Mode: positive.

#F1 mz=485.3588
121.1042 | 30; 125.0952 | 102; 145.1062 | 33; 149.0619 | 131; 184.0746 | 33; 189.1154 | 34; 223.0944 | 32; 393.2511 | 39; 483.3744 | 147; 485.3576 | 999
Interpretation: Unassigned. Eluted at 7.5 min.

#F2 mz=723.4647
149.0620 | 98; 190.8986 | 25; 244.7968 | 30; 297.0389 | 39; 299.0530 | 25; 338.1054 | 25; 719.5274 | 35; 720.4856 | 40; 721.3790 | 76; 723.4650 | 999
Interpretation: Unassigned. Eluted at 7.4 min.

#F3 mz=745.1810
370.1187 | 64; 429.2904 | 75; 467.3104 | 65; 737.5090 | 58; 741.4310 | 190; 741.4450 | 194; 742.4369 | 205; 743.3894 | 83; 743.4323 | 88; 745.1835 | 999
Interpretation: Unassigned. Eluted at 10.0 min.

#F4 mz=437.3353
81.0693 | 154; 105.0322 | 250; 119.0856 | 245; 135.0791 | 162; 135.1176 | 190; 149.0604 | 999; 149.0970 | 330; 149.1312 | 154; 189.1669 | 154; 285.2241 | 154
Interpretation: Low-mass fragments fit 149.0970 C10H13O+, 135.1176 C10H15+, 119.0856 C9H11+, 81.0693 C6H9+. Eluted at 7.8 min.

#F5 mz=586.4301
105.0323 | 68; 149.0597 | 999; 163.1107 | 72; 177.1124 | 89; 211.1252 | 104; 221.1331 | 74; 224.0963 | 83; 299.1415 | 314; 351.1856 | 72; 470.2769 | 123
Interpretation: Not annotated. Eluted at 7.6 min.

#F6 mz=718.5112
85.1038 | 100; 105.0351 | 64; 149.0608 | 999 <C9H9O2+>; 150.0662 | 119; 177.1112 | 110; 337.1050 | 76; 417.2180 | 72; 715.5347 | 77; 716.4838 | 65; 718.5038 | 329 <precursor>
Interpretation: Tentative composition C38H72NO11+. Estimated probability 0.57. Eluted at 7.4 min.

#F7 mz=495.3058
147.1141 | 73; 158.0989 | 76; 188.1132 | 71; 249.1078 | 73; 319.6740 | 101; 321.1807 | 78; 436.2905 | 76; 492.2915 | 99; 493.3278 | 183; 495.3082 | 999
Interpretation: Not annotated. Eluted at 8.2 min.

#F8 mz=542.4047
105.0346 | 86 <C7H5O+>; 128.8894 | 36; 149.0233 | 50 <C8H5O3+>; 149.0604 | 999 <C9H9O2+>; 150.0634 | 139; 199.1178 | 38; 221.1494 | 34; 293.2795 | 40; 337.1015 | 40; 371.2720 | 34
Interpretation: Tentative composition C30H56NO7+. A better scan would help confirm this. Estimated probability 0.86. Eluted at 7.6 min.

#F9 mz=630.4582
85.0993 | 71; 105.0336 | 100 <C7H5O+>; 127.1525 | 63; 133.0995 | 83; 147.1204 | 120; 149.0598 | 999 <C9H9O2+>; 355.0812 | 65; 381.3517 | 63; 431.2245 | 102; 630.4562 | 180 <precursor>
Interpretation: Tentative composition C34H64NO9+. Estimated probability 0.55. Eluted at 7.5 min.

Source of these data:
Source: Homo sapiens
MS platform: maXis
Study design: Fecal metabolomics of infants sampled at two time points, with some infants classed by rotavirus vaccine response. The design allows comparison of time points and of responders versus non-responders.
Material: stool
Extract: ethanol extraction
Clinical group: rotavirus vaccine responder
Recent antibiotic use: Never
Dataset: CMI - UVA Fecal Metabolomics 10.11.2018
